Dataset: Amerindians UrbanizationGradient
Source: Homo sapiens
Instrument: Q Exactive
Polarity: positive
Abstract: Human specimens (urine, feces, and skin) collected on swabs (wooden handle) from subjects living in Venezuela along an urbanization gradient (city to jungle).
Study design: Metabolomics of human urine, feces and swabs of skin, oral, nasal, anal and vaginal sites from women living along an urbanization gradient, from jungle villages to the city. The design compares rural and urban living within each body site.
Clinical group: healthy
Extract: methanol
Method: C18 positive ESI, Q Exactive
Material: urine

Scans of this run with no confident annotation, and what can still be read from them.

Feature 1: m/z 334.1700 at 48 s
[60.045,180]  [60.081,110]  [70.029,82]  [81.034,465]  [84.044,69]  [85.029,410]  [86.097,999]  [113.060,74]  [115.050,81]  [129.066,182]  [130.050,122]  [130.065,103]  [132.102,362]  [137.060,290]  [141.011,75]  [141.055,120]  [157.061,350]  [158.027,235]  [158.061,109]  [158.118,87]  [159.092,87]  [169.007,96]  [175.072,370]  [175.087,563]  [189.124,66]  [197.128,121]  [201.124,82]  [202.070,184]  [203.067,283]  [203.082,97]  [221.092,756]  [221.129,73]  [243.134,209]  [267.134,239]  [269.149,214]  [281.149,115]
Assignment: Low-mass fragments fit 159.092 C10H11N2+, 158.118 C8H16NO2+, 141.055 C7H9O3+, 132.102 C6H14NO2+, 130.065 C9H8N+, 130.050 C5H8NO3+, 129.066 C5H9N2O2+, 115.050 C4H7N2O2+, 113.060 C6H9O2+, 86.097 C5H12N+, 85.029 C4H5O2+, 84.044 C4H6NO+, 81.034 C5H5O+, 70.029 C3H4NO+, 60.081 C3H10N+, 60.045 C2H6NO+.

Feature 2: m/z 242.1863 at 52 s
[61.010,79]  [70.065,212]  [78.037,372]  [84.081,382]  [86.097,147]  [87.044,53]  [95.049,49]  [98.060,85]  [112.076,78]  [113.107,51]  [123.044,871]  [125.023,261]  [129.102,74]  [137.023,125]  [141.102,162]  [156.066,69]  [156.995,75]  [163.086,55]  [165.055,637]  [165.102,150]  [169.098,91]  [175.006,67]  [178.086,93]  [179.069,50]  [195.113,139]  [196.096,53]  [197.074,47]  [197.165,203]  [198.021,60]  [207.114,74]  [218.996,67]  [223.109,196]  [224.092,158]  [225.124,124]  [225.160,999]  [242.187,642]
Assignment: Ion formula probably C12H24N3O2+.
Peaks:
  242.187 precursor
  225.160 C12H21N2O2+ (loss of NH3)
  197.165 C11H21N2O+ (loss of CH3NO)
  169.098 C8H13N2O2+ (loss of C4H11N)
  165.102 C9H13N2O+ (loss of C3H11NO)
  141.102 C7H13N2O+ (loss of C5H11NO)
  129.102 C6H13N2O+ (loss of C6H11NO)
  123.044 C7H7O2+ (loss of C5H17N3)
  113.107 C6H13N2+ (loss of C6H11NO2)
  112.076 C6H10NO+ (loss of C6H14N2O)
  98.060 C5H8NO+ (loss of C7H16N2O)
  95.049 C6H7O+ (loss of C6H17N3O)
  87.044 C4H7O2+ (loss of C8H17N3)
  86.097 C5H12N+ (loss of C7H12N2O2)
  84.081 C5H10N+ (loss of C7H14N2O2)
  70.065 C4H8N+ (loss of C8H16N2O2)

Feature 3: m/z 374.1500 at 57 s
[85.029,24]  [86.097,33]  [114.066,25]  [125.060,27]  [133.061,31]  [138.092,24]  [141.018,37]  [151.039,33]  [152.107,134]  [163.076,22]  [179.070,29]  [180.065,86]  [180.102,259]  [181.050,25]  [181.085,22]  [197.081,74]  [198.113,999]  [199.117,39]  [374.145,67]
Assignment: Candidate ion formulas, none certain: C22H20N3O3+ 0.77. The first would be C22H19N3O3 as [M+H]+. Assuming C22H20N3O3+: assigned ions: 180.102 C10H14NO2+, 180.065 C9H10NO3+.
